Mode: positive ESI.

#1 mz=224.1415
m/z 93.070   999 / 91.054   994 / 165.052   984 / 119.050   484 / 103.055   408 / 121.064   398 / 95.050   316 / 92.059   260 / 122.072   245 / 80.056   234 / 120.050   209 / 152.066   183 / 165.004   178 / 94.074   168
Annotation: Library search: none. Candidate ion formulas, none certain: C11H18N3O2+ (score 0.30, explains 62%). Small ions: 93.070 C7H9+. It comes off at 3.5 min.

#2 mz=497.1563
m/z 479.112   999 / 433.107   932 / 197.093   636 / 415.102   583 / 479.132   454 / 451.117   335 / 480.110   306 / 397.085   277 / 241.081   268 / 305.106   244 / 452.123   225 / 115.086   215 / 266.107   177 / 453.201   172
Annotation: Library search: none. No formula scored well. Small ions: 115.086 C5H11N2O+. It comes off at 3.6 min.

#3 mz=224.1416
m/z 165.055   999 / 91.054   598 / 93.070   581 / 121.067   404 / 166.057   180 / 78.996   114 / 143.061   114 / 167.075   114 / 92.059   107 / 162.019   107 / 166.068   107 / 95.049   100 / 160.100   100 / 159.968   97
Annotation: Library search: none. Candidate ion formulas, none certain: C11H18N3O2+ (score 0.14, explains 57%). It comes off at 3.6 min.

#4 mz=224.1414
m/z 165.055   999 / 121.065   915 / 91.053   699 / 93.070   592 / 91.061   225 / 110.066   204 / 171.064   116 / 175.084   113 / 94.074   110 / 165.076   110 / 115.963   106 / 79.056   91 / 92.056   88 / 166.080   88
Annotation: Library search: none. Candidate ion formulas, none certain: C11H18N3O2+ (score 0.35, explains 59%). Small ions: 79.056 C6H7+. It comes off at 3.7 min.

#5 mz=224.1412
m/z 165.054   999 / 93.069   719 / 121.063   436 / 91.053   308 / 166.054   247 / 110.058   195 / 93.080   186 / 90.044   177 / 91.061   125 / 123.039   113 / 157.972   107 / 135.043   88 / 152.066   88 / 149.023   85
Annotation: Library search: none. Candidate ion formulas, none certain: C11H18N3O2+ (score 0.14, explains 52%). It comes off at 3.7 min.

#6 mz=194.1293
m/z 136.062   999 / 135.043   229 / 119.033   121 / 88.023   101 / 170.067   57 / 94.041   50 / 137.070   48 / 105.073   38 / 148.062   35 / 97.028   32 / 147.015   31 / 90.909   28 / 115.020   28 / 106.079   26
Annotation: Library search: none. Candidate ion formulas, none certain: C10H16N3O+ (score 0.10, explains 52%). It comes off at 3.9 min.

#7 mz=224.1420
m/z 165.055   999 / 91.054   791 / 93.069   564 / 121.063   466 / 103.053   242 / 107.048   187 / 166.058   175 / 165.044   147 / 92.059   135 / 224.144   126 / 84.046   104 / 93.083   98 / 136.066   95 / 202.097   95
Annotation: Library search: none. No formula scored well. Small ions: 84.046 C4H6NO+. It comes off at 3.9 min.

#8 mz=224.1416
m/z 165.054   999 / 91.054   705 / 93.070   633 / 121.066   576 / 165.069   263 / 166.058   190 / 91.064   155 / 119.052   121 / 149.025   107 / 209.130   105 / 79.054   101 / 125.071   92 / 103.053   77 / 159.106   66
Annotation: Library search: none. Candidate ion formulas, none certain: C11H18N3O2+ (score 0.17, explains 75%). It comes off at 4.2 min.
